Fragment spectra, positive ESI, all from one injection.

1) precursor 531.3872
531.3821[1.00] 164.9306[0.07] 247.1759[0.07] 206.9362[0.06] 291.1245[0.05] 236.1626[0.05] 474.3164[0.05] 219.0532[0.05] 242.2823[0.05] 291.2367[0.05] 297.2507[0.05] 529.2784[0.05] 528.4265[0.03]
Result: Tentative composition C27H56NaO8+. This ion alone may not settle the call. Retention 404 s.

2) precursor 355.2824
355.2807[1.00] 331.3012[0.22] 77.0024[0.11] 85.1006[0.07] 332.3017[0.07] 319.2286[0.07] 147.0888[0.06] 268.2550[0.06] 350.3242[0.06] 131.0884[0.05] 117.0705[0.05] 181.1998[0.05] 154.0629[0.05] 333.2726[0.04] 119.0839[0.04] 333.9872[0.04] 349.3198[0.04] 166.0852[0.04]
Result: Small ions: 117.0705 C9H9+, 85.1006 C6H13+. No formula scored well. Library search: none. Retention 406 s.

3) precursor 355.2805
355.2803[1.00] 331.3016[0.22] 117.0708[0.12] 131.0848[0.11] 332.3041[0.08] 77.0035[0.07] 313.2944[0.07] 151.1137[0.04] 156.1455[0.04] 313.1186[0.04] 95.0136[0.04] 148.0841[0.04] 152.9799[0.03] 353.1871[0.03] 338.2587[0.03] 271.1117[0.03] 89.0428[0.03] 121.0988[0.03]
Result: Tentative composition C19H40NaO4+. This ion alone may not settle the call. Retention 407 s.

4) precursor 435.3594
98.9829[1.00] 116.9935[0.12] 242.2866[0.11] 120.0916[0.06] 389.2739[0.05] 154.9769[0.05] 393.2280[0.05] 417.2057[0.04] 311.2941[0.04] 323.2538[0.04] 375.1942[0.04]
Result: Composition C24H52O4P+; not identified further. A better scan would help confirm this. Retention 436 s.

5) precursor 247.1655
124.0861[1.00](C6H10N3+) 125.0892[0.13] 206.1369[0.12] 124.0107[0.09] 204.0776[0.07] 83.0598[0.07](C4H7N2+) 148.0831[0.05]
Result: Composition C12H19N6+; not identified further. A better scan would help confirm this. Confidence 0.91. Retention 443 s.

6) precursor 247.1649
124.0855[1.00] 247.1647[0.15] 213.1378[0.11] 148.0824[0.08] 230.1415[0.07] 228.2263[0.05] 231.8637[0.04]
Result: Tentative composition C12H19N6+. A better scan would help confirm this. Retention 444 s.

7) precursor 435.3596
98.9831[1.00](H4O4P+) 116.9947[0.16] 267.1795[0.11] 155.0609[0.07] 120.0818[0.06] 293.1098[0.06] 433.3042[0.05] 282.1049[0.05] 129.0783[0.04] 237.1470[0.04] 286.1111[0.04] 433.2652[0.04]
Result: Tentative composition C24H52O4P+. Confidence 0.62. Retention 445 s.
Candidates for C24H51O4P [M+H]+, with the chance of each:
- Tris(2-ethylhexyl)phosphate, CCCCC(CC)COP(=O)(OCC(CC)CCCC)OCC(CC)CCCC (0.26)
- other (0.74)

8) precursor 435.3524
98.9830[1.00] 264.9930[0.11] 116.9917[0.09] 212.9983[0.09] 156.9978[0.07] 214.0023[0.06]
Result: Tentative composition C24H48N2NaO3+. A better scan would help confirm this. Confidence 0.62. Retention 447 s.
Candidates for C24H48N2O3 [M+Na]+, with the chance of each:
- 2-amino-6-(octadecanoylamino)hexanoic acid, CCCCCCCCCCCCCCCCCC(=O)NCCCCC(N)C(=O)O (0.31)
- other (0.69)

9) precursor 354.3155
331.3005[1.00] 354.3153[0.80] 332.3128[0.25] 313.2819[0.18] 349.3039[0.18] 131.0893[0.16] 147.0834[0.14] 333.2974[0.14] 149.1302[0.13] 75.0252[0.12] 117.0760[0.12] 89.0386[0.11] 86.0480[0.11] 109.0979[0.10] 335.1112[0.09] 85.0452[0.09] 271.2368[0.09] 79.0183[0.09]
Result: Small ions: 89.0386 C7H5+, 79.0183 C5H3O+. No formula scored well. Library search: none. Retention 450 s.

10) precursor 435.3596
98.9831[1.00](H4O4P+) 267.1675[0.12] 203.1768[0.10] 229.0037[0.10] 433.2981[0.09] 155.0013[0.08] 433.1711[0.08] 116.9930[0.08] 269.0976[0.07] 418.2882[0.06] 199.0058[0.05]
Result: C24H52O4P+; most likely C24H51O4P as [M+H]+. No structure assigned. Class: Organic phosphoric acids and derivatives. A better scan would help confirm this. Confidence 0.91. Retention 453 s.
Candidates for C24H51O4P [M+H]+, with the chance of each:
- Tris(2-ethylhexyl)phosphate, CCCCC(CC)COP(=O)(OCC(CC)CCCC)OCC(CC)CCCC (0.23)
- trioctyl phosphate, CCCCCCCCOP(=O)(OCCCCCCCC)OCCCCCCCC (0.16)
- didodecyl hydrogen phosphate, CCCCCCCCCCCCOP(=O)(O)OCCCCCCCCCCCC (0.12)
- dodecyl dihexyl phosphate, CCCCCCCCCCCCOP(=O)(OCCCCCC)OCCCCCC (0.08)
- trioctan-4-yl phosphate, CCCCC(CCC)OP(=O)(OC(CCC)CCCC)OC(CCC)CCCC (0.04)
- other (0.37)

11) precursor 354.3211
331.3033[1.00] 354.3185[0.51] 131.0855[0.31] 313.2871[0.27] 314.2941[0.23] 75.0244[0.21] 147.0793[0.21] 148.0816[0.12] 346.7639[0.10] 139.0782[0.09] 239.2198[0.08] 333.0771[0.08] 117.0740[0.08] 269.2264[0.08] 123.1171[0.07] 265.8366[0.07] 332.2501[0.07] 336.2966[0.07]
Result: Small ions: 131.0855 C10H11+, 123.1171 C9H15+. No formula scored well. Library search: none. Retention 455 s.

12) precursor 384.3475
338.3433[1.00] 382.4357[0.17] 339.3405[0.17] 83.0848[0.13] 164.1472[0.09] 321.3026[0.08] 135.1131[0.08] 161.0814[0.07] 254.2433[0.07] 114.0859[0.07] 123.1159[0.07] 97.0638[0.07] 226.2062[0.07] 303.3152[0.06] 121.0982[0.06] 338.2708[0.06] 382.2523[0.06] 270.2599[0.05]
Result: Composition C23H46NO3+; not identified further. Retention 464 s.

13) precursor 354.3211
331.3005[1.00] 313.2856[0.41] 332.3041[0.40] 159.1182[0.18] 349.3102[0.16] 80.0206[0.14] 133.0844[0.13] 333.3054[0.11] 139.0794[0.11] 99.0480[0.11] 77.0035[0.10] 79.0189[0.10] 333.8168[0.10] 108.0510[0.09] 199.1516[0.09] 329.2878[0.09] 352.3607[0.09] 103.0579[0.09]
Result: No formula scored well. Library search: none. Retention 466 s.

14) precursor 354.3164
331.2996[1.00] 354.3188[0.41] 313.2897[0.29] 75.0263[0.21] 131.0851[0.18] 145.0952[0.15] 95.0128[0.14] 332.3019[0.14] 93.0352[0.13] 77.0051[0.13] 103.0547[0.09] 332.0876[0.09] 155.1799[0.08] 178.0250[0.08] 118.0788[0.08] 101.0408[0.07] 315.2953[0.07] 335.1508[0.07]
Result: Small ions: 155.1799 C11H23+, 131.0851 C10H11+, 103.0547 C8H7+, 95.0128 C5H3O2+. No formula scored well. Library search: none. Retention 473 s.

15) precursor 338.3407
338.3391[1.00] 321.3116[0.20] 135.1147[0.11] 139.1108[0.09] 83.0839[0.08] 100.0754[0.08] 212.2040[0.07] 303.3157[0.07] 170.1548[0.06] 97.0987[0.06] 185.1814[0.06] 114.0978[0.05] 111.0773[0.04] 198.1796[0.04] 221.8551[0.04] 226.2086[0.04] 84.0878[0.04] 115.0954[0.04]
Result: Tentative composition C22H44NO+. Retention 502 s.

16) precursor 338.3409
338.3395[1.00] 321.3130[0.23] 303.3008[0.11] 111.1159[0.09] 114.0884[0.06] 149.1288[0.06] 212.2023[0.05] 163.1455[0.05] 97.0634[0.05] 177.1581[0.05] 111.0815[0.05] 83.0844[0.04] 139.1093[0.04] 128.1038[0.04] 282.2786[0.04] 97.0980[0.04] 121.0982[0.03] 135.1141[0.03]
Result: Likely the lipid FA 22:1 amide (C22H43NO, [M+H]+). Retention 502 s.

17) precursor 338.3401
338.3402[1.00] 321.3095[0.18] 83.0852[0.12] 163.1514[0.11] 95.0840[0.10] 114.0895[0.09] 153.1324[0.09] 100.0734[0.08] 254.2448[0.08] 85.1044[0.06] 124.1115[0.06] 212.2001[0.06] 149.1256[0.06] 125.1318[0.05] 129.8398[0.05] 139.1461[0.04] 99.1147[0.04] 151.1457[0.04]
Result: Composition C22H44NO+; not identified further. A better scan would help confirm this. Retention 505 s.

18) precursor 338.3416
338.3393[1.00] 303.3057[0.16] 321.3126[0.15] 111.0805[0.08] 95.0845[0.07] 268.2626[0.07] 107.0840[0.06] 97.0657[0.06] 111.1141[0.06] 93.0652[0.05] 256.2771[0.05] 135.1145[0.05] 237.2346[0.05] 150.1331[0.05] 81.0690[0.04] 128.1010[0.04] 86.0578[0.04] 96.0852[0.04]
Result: Tentative composition C22H44NO+. Retention 505 s.

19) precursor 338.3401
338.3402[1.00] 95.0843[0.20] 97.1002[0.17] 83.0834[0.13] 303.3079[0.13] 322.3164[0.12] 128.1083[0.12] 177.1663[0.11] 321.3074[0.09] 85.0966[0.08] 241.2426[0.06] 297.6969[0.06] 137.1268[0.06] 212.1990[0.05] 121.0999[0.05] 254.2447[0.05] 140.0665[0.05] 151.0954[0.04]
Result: Likely the lipid FA 22:1 amide (C22H43NO, [M+H]+). Retention 507 s.

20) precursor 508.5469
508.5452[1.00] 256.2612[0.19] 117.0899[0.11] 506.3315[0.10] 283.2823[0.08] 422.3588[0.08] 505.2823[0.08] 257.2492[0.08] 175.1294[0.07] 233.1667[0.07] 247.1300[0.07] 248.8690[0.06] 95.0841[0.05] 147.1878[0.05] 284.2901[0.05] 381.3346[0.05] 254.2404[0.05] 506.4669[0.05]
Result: Tentative composition C34H70NO+. A better scan would help confirm this. Retention 517 s.

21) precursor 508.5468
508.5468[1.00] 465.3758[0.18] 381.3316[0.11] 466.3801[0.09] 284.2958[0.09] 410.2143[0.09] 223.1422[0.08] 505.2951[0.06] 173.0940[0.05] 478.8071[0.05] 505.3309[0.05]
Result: Tentative composition C34H70NO+. A better scan would help confirm this. Retention 519 s.

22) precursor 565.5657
565.5652[1.00](C36H73N2O2+ precursor) 282.2769[0.76](C18H36NO+) 310.3086[0.69](C20H40NO+) 563.3685[0.28] 562.3259[0.24] 298.2737[0.23](C18H36NO2+) 283.2903[0.16] 545.0345[0.16] 563.5010[0.16] 117.0905[0.15](C6H13O2+) 309.3260[0.15](C20H41N2+) 299.3034[0.14](C18H39N2O+) 157.0980[0.11] 139.0729[0.11] 186.1201[0.11] 137.1346[0.10] 135.1220[0.09] 459.4567[0.09]
Result: Tentative composition C36H73N2O2+. Confidence 0.63. Retention 532 s.
Candidates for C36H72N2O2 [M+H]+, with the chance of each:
- N-[2-(hexadecanoylamino)ethyl]octadecanamide, CCCCCCCCCCCCCCCCCC(=O)NCCNC(=O)CCCCCCCCCCCCCCC (0.19)
- N-[4-(hexadecanoylamino)butyl]hexadecanamide, CCCCCCCCCCCCCCCC(=O)NCCCCNC(=O)CCCCCCCCCCCCCCC (0.06)
- other (0.75)

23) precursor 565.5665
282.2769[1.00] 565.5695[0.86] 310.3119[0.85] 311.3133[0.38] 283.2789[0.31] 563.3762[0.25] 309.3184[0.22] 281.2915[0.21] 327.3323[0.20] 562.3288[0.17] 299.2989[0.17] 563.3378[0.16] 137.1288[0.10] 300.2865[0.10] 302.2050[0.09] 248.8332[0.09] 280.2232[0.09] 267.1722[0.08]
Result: Tentative composition C36H73N2O2+. Retention 533 s.

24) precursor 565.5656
565.5681[1.00](C36H73N2O2+ precursor) 282.2767[0.80](C18H36NO+) 310.3085[0.68](C20H40NO+) 311.3076[0.26] 283.2811[0.19] 299.3053[0.15](C18H39N2O+) 562.3396[0.15] 309.3242[0.15](C20H41N2+) 327.3321[0.14] 563.3167[0.10] 281.2924[0.08] 300.2979[0.07] 244.1625[0.07] 175.1313[0.06] 361.3174[0.05] 438.7870[0.05] 234.1864[0.05] 331.1667[0.05]
Result: Tentatively N-[2-(hexadecanoylamino)ethyl]octadecanamide, CCCCCCCCCCCCCCCCCC(=O)NCCNC(=O)CCCCCCCCCCCCCCC or a related isomer (C36H72N2O2, [M+H]+). A better scan would help confirm this. Confidence 0.69. Retention 534 s.
Candidates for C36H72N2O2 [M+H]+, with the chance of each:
- N-[2-(hexadecanoylamino)ethyl]octadecanamide, CCCCCCCCCCCCCCCCCC(=O)NCCNC(=O)CCCCCCCCCCCCCCC (0.69)
- other (0.31)

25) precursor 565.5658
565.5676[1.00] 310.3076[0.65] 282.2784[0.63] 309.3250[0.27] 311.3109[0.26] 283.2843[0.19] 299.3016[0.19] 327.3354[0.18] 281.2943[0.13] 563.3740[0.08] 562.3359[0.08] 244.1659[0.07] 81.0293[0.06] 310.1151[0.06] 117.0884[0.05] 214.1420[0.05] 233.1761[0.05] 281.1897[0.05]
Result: Composition C36H73N2O2+; not identified further. A better scan would help confirm this. Retention 534 s.

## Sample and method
Mass spectrometer: maXis
Study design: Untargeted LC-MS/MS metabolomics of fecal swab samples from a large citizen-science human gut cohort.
Run details: run type: blank
Title: AmericanGut3K dataset
Tags: Fecal
